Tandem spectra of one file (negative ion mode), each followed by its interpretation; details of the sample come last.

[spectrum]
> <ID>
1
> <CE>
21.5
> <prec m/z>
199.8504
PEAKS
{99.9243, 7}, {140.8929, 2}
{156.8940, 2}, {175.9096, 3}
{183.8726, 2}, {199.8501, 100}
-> Reads as inorganic or metal-containing ion. Estimated probability 0.65. Retention 10.3 min.

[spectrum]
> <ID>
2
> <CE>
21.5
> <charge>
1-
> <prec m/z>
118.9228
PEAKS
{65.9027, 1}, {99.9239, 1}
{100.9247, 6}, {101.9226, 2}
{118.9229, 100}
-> Reads as inorganic or metal-containing ion. Estimated probability 0.80. Retention 10.3 min.

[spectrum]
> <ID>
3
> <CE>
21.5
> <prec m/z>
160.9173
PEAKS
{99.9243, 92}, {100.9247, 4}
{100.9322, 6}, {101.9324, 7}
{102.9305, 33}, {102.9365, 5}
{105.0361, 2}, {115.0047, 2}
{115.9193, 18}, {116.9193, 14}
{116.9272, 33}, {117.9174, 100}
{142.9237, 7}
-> Reads as inorganic or metal-containing ion. Estimated probability 0.80. The spectrum may be mixed. Retention 10.3 min.

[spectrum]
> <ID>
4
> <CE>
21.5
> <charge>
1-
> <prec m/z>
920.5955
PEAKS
{89.0229, 9}, {101.0227, 8}
{119.0335, 8}, {143.0335, 4}
{147.9403, 2}, {161.0442, 5}
{179.0551, 29} <C6H11O6->, {221.0661, 9} <C8H13O7->
{276.6915, 3}, {341.1093, 3}
{368.8739, 3}, {532.4700, 4}
{550.4830, 6} <C34H64NO4->, {712.5356, 6} <C40H74NO9->
{874.4182, 4}, {874.5885, 100} <C46H84NO14- (CH2O2 lost)>
-> Best ion formula, uncertain: C47H86NO16-. Estimated probability 0.69. Retention 10.3 min.

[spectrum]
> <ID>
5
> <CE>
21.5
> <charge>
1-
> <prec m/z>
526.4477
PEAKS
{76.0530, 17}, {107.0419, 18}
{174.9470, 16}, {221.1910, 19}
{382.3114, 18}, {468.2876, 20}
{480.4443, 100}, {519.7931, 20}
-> Best ion formula, uncertain: C31H60NO5-. Retention 10.3 min.

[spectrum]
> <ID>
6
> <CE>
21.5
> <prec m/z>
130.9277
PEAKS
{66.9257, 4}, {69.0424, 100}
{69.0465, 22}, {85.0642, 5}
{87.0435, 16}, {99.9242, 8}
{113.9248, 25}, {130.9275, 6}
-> Reads as inorganic or metal-containing ion. This scan alone may not settle the call. Estimated probability 0.78. The spectrum may be mixed. Retention 10.3 min.

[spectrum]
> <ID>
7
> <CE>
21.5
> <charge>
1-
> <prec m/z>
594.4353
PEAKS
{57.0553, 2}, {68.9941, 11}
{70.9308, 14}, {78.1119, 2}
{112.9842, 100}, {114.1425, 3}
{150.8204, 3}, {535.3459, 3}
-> Best ion formula, uncertain: C32H61NNaO7-. Another ion of the same compound would help confirm this. Retention 10.3 min.

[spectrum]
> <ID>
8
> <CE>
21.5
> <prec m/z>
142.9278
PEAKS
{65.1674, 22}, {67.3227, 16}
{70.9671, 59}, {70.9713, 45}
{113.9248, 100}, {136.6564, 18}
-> Reads as inorganic or metal-containing ion. Estimated probability 0.80. Retention 10.3 min.

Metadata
Organism or sample type: Solanum lycopersicum
MS platform: Thermo Q Exactive Plus Orbitrap
Method: C30 reversed phase, negative mode
Material: roots
Extract: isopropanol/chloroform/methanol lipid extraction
Treatment: control (no waterlogging)
Strain: Moneymaker
This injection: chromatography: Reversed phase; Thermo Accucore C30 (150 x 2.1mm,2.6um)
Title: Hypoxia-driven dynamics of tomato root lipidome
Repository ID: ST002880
